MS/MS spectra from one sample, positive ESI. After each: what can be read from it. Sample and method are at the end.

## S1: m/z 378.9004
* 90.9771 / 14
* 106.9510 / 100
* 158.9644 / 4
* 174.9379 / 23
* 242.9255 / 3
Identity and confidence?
Likely inorganic or metal-containing ion. Estimated probability 0.80. Retention 0.9 min.

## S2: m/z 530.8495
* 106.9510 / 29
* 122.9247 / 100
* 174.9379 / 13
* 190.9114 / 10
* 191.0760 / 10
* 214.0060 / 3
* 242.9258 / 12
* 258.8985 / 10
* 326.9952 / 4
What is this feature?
Likely inorganic or metal-containing ion. Estimated probability 0.80. Retention 0.9 min.

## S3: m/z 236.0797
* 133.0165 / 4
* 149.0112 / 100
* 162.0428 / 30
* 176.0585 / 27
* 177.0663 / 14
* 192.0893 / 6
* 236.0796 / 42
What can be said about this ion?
Ion formula probably C9H15KN3O2+. Another ion of the same compound would help confirm this. Estimated probability 0.64. Retention 0.9 min.
Assigned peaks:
- 133.0165 C5H6KN2+ (C4H9NO2 lost)
- 149.0112 C5H6KN2O+ (C4H9NO lost)
- 162.0428 C6H9KN3+ (C3H6O2 lost)
- 176.0585 C7H11KN3+ (C2H4O2 lost)
- 192.0893 C8H15KN3+ (CO2 lost)
- 236.0796 C9H15KN3O2+ (precursor)

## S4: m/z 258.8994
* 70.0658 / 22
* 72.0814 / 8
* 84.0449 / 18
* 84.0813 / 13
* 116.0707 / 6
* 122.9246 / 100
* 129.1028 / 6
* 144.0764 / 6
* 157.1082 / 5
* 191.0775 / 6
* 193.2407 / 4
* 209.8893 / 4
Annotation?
No confident formula. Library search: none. Retention 0.9 min.

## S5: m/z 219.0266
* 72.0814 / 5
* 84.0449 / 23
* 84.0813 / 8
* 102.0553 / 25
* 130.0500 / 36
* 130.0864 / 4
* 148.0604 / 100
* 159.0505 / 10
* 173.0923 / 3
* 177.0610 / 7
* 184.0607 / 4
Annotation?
Small ions: 130.0500 C5H8NO3+, 102.0553 C4H8NO2+, 84.0449 C4H6NO+. Commonly read as 84.0449 (glutamate or glutamine fragment), though other structures fit. No confident formula. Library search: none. Retention 0.9 min.

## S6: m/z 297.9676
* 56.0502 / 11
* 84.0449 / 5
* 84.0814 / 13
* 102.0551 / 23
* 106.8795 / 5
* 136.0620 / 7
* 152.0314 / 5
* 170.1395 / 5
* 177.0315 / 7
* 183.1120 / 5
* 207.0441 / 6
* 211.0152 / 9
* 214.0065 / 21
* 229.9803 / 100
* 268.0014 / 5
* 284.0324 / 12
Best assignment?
Likely salt cluster ion: C6H8NO6Na3K+. Estimated probability 0.95. Retention 0.9 min.

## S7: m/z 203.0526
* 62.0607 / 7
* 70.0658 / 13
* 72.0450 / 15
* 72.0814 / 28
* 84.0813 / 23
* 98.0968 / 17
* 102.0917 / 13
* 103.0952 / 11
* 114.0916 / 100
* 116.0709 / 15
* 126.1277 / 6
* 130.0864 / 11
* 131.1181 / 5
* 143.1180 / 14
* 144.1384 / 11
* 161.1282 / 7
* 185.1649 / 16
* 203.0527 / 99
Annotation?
No confident formula. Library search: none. Retention 0.9 min.

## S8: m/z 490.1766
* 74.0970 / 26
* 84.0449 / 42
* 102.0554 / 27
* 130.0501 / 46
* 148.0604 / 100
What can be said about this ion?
Small ions: 130.0501 C5H8NO3+, 102.0554 C4H8NO2+, 84.0449 C4H6NO+, 74.0970 C4H12N+. Commonly read as 84.0449 (glutamate or glutamine fragment), though other structures fit. Formula candidates: C30H24N3O4+ 0.08. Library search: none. Retention 0.9 min.

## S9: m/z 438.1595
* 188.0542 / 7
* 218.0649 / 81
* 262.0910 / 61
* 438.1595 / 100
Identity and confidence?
Likely formula C16H25N5O8 ([M+Na]+, ion C16H25N5NaO8+). Another ion of the same compound would help confirm this. Estimated probability 0.89. Retention 0.9 min.

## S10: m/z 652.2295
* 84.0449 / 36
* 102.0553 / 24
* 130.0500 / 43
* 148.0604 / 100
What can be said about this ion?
Ion formula probably C23H42NO20+. Another ion of the same compound would help confirm this. Estimated probability 0.74. Retention 0.9 min.
Assigned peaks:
- 84.0449 C4H6NO+
- 102.0553 C4H8NO2+
- 130.0500 C5H8NO3+
- 148.0604 C5H10NO4+

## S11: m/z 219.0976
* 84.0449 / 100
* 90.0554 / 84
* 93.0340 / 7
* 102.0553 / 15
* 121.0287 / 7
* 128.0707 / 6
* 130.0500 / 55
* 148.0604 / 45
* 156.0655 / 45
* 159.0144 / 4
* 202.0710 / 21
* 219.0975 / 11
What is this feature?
Tentatively CC(NC(=O)CCC(N)C(=O)O)C(=O)O (C8H14N2O5, [M+H]+). Estimated probability 0.65. Retention 1.0 min.
Assigned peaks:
- 84.0449 C4H6NO+ (C4H9NO4 lost)
- 90.0554 C3H8NO2+ (C5H7NO3 lost)
- 93.0340 C6H5O+ (C2H10N2O4 lost)
- 102.0553 C4H8NO2+ (C4H7NO3 lost)
- 121.0287 C7H5O2+ (CH10N2O3 lost)
- 128.0707 C6H10NO2+ (C2H5NO3 lost)
- 130.0500 C5H8NO3+ (C3H7NO2 lost)
- 148.0604 C5H10NO4+ (C3H5NO lost)
- 156.0655 C7H10NO3+ (CH5NO2 lost)
- 202.0710 C8H12NO5+ (NH3 lost)
- 219.0975 C8H15N2O5+ (precursor)
Candidates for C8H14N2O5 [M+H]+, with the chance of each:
- CC(NC(=O)CCC(N)C(=O)O)C(=O)O 0.65
- something else 0.35

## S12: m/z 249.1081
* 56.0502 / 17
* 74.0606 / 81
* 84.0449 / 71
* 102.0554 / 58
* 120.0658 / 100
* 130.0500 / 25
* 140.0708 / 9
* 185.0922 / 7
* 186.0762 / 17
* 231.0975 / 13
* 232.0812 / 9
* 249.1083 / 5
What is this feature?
Likely gamma-glutamylthreonine, CC(O)C(NC(=O)CCC(N)C(=O)O)C(=O)O (C9H16N2O6, [M+H]+). Estimated probability 0.77. Retention 1.0 min.
Assigned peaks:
- 56.0502 C3H6N+ (C6H11NO6 lost)
- 74.0606 C3H8NO+ (C6H9NO5 lost)
- 84.0449 C4H6NO+ (C5H11NO5 lost)
- 102.0554 C4H8NO2+ (piece *CCC(N)C(=O)O)
- 120.0658 C4H10NO3+ (piece *NC(C(=O)O)C(C)O)
- 130.0500 C5H8NO3+ (piece *C(=O)CCC(N)C(=O)O)
- 140.0708 C7H10NO2+ (C2H7NO4 lost)
- 185.0922 C8H13N2O3+ (CH2O2 + H2O lost)
- 186.0762 C8H12NO4+ (CH5NO2 lost)
- 231.0975 C9H15N2O5+ (H2O lost)
- 249.1083 C9H17N2O6+ (precursor)
Candidates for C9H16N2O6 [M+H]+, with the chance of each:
- gamma-glutamylthreonine, CC(O)C(NC(=O)CCC(N)C(=O)O)C(=O)O 0.77
- something else 0.23

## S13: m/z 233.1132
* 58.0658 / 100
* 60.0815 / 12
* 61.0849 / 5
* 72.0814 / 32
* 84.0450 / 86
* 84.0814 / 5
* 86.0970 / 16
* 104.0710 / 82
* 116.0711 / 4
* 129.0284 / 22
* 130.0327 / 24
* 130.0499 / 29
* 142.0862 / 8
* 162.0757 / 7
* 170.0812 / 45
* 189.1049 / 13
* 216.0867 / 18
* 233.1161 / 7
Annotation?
Likely gamma-Glutamyl-2-aminobutyric acid, CCC(NC(=O)CCC(N)C(=O)O)C(=O)O (C9H16N2O5, [M+H]+). Estimated probability 0.80. Retention 1.0 min.
Assigned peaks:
- 58.0658 C3H8N+ (C6H9NO5 lost)
- 60.0815 C3H10N+ (C6H7NO5 lost)
- 72.0814 C4H10N+ (C5H7NO5 lost)
- 84.0450 C4H6NO+ (C5H11NO4 lost)
- 84.0814 C5H10N+ (C4H7NO5 lost)
- 86.0970 C5H12N+ (C4H5NO5 lost)
- 104.0710 C4H10NO2+ (C5H7NO3 lost)
- 116.0711 C5H10NO2+ (C4H7NO3 lost)
- 130.0499 C5H8NO3+ (C4H9NO2 lost)
- 142.0862 C7H12NO2+ (C2H5NO3 lost)
- 162.0757 C6H12NO4+ (C3H5NO lost)
- 170.0812 C8H12NO3+ (CH5NO2 lost)
- 216.0867 C9H14NO5+ (NH3 lost)
- 233.1161 C9H17N2O5+ (precursor)
Candidates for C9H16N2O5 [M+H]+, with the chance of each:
- gamma-Glutamyl-2-aminobutyric acid, CCC(NC(=O)CCC(N)C(=O)O)C(=O)O 0.80
- something else 0.20

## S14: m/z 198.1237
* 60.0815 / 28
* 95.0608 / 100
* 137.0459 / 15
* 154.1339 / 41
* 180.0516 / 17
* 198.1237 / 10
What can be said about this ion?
Tentatively Hercynine, C[N+](C)(C)C(Cc1cnc[nH]1)C(=O)[O-] (C9H15N3O2, [M+H]+). Estimated probability 0.69. Retention 1.0 min.
Assigned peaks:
- 60.0815 C3H10N+ (C6H6N2O2 lost)
- 95.0608 C5H7N2+ (C4H9NO2 lost)
- 154.1339 C8H16N3+ (CO2 lost)
- 198.1237 C9H16N3O2+ (precursor)
Candidates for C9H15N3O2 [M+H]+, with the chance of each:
- Hercynine, C[N+](C)(C)C(Cc1cnc[nH]1)C(=O)[O-] 0.69
- something else 0.31

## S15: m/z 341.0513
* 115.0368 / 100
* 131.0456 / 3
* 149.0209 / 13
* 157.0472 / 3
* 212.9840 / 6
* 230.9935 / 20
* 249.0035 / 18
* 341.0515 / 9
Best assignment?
[M+Na]+ of C9H18O10S; a weak lead is O=S(=O)(O)CC1OC(OCC(O)CO)C(O)C(O)C1O or something close to it. Estimated probability 0.70. Retention 1.0 min.
Assigned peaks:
- 115.0368 C3H8NaO3+
- 341.0515 C9H18NaO10S+ (precursor)
Candidates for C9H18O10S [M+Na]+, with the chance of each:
- O=S(=O)(O)CC1OC(OCC(O)CO)C(O)C(O)C1O 0.70
- O=S(=O)(O)CC1OC(OC(CO)CO)C(O)C(O)C1O 0.13
- something else 0.17

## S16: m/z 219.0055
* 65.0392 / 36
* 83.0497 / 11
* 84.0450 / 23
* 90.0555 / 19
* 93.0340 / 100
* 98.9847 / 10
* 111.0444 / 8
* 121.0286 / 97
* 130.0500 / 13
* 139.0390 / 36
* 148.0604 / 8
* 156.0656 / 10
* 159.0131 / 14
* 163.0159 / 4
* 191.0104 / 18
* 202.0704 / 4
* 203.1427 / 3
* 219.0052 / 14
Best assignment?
Ion formula probably C7H8O6P+. Estimated probability 0.83. Retention 1.1 min.
Assigned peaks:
- 65.0392 C5H5+ (C2H3O6P lost)
- 83.0497 C5H7O+ (C2HO5P lost)
- 93.0340 C6H5O+ (CH3O5P lost)
- 98.9847 H4O4P+ (C7H4O2 lost)
- 111.0444 C6H7O2+ (CHO4P lost)
- 121.0286 C7H5O2+ (H3PO4 lost)
- 139.0390 C7H7O3+ (HPO3 lost)
- 191.0104 C6H8O5P+ (CO lost)
- 219.0052 C7H8O6P+ (precursor)

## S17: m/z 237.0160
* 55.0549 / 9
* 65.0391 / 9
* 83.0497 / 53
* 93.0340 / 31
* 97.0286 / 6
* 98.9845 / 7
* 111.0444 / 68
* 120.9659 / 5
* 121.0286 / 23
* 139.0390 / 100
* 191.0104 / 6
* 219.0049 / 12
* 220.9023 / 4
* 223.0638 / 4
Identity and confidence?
Likely formula C7H9O7P ([M+H]+, ion C7H10O7P+). Estimated probability 0.77. Retention 1.1 min.
Assigned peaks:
- 55.0549 C4H7+ (C3H3O7P lost)
- 65.0391 C5H5+ (C2H5O7P lost)
- 83.0497 C5H7O+ (C2H3O6P lost)
- 93.0340 C6H5O+ (CH5O6P lost)
- 97.0286 C5H5O2+ (C2H5O5P lost)
- 98.9845 H4O4P+ (C7H6O3 lost)
- 111.0444 C6H7O2+ (CH3O5P lost)
- 121.0286 C7H5O2+ (H5O5P lost)
- 139.0390 C7H7O3+ (H3PO4 lost)
- 191.0104 C6H8O5P+ (CH2O2 lost)

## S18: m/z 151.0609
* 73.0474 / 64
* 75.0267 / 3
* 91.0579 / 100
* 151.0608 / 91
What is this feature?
Ion formula probably C6H15S2+. Estimated probability 0.65. Retention 1.1 min.
Assigned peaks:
- 91.0579 C4H11S+ (C2H4S lost)
- 151.0608 C6H15S2+ (precursor)
Candidates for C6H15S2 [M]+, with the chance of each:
- CC[S+](CC)CCS (in silico) 0.20
- something else 0.80

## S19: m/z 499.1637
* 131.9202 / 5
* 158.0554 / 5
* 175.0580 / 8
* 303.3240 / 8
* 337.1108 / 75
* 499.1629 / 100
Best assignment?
Neutral losses: C6H10O5 to 337.1108, C12H20O10 to 175.0580. Formula candidates: C17H32NaO15+ 0.25. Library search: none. Retention 1.1 min.

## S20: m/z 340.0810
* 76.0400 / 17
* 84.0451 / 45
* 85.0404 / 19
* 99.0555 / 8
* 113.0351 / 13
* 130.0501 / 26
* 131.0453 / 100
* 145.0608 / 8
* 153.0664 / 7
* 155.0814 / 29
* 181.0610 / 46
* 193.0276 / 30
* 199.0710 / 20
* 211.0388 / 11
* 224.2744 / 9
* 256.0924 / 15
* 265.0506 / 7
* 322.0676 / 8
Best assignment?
[M+H]+ of C10H17N3O8S; probably NC(CCC(=O)NC(CS(=O)O)C(=O)NCC(=O)O)C(=O)O or a near isomer. Estimated probability 0.74. Retention 1.1 min.
Assigned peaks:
- 76.0400 C2H6NO2+
- 84.0451 C4H6NO+
- 85.0404 C3H5N2O+
- 99.0555 C4H7N2O+
- 113.0351 C4H5N2O2+
- 130.0501 C5H8NO3+
- 131.0453 C4H7N2O3+
- 145.0608 C5H9N2O3+ (C5H9NO5S lost)
- 153.0664 C7H9N2O2+ (C3H9NO6S lost)
- 155.0814 C7H11N2O2+ (C3H7NO6S lost)
- 181.0610 C8H9N2O3+ (C2H9NO5S lost)
- 193.0276 C5H9N2O4S+ (C5H9NO4 lost)
- 199.0710 C8H11N2O4+ (C2H7NO4S lost)
- 211.0388 C5H11N2O5S+ (C5H7NO3 lost)
- 265.0506 C8H13N2O6S+ (C2H5NO2 lost)
Candidates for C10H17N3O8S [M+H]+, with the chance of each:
- NC(CCC(=O)NC(CS(=O)O)C(=O)NCC(=O)O)C(=O)O 0.74
- something else 0.26

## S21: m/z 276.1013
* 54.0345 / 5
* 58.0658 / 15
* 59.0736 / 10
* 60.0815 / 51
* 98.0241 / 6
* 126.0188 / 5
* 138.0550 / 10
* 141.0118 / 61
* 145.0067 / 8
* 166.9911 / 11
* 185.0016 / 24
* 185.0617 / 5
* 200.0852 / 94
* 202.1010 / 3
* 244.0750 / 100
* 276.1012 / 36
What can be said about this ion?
Neutral losses: CH4O to 244.0750. Formula candidates: C10H18N3O4S+ 0.64. Top candidate: [M+H]+ of C10H17N3O4S. Under C10H18N3O4S+: peaks explained: 244.0750 C9H14N3O3S+, 200.0852 C8H14N3OS+, 145.0067 C4H5N2O2S+, 141.0118 C5H5N2OS+, 138.0550 C7H8NO2+, 126.0188 C5H4NO3+, 98.0241 C4H4NO2+, 60.0815 C3H10N+, 58.0658 C3H8N+, 54.0345 C3H4N+. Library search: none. Retention 1.2 min.

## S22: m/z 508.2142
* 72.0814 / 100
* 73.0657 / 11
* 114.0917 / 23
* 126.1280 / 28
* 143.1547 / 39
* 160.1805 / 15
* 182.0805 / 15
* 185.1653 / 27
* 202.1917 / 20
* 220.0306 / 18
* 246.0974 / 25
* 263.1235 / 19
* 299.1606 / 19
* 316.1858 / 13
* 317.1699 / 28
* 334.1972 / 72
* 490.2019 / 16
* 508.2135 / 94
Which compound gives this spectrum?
Ion formula probably C20H34N3O12+. Another ion of the same compound would help confirm this. Estimated probability 0.55. Retention 1.2 min.
Assigned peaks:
- 72.0814 C4H10N+
- 73.0657 C4H9O+
- 114.0917 C6H12NO+
- 126.1280 C8H16N+
- 143.1547 C8H19N2+
- 160.1805 C8H22N3+
- 185.1653 C10H21N2O+
- 202.1917 C10H24N3O+
- 220.0306 C3H10NO10+
- 246.0974 C10H16NO6+
- 299.1606 C14H23N2O5+
- 334.1972 C14H28N3O6+ (C6H6O6 lost)
- 508.2135 C20H34N3O12+ (precursor)

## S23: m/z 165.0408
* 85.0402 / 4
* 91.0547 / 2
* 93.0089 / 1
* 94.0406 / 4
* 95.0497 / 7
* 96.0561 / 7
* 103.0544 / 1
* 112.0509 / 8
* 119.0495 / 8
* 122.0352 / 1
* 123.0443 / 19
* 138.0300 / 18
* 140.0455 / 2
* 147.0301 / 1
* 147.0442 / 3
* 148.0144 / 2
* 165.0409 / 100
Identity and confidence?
Best structure, with high confidence: Lumazine, O=c1[nH]c(=O)c2nccnc2[nH]1 (C6H4N4O2, [M+H]+). Retention 1.2 min.

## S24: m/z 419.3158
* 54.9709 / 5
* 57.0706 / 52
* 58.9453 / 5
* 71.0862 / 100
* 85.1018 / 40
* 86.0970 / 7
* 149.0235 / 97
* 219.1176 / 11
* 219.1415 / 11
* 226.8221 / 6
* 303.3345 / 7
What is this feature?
Small ions: 86.0970 C5H12N+, 85.1018 C6H13+, 71.0862 C5H11+. No confident formula. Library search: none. Retention 1.2 min.

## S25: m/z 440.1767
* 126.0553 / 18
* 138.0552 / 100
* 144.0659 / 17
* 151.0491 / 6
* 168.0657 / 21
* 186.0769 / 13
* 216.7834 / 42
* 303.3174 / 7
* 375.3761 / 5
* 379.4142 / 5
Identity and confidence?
Likely formula C17H29NO12 ([M+H]+, ion C17H30NO12+). Estimated probability 0.78. Retention 1.2 min.
Assigned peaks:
- 126.0553 C6H8NO2+
- 138.0552 C7H8NO2+
- 144.0659 C6H10NO3+
- 168.0657 C8H10NO3+
- 186.0769 C8H12NO4+
Candidates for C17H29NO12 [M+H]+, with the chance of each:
- CC(=O)NC1C(OC2C(C)OC(OC(C=O)CO)C(O)C2O)OC(CO)C(O)C1O 0.14
- COC1OC(CO)C(O)C(OC2OC(C(=O)O)C(OC)C(O)C2(C)O)C1NC(C)=O 0.10
- CC(=O)NC1C(OC2C(C(=O)O)OC(O)C(O)C2O)OC(CO)C(O)C1OC(C)C 0.06
- COC1OC(CO)C(O)C(OC2OC(C(=O)O)C(OC)C(O)CC2O)C1NC(C)=O 0.04
- something else 0.66

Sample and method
Organism: Trichormus variabilis ATCC 29413
Acquired on: Q Exactive HF
Method: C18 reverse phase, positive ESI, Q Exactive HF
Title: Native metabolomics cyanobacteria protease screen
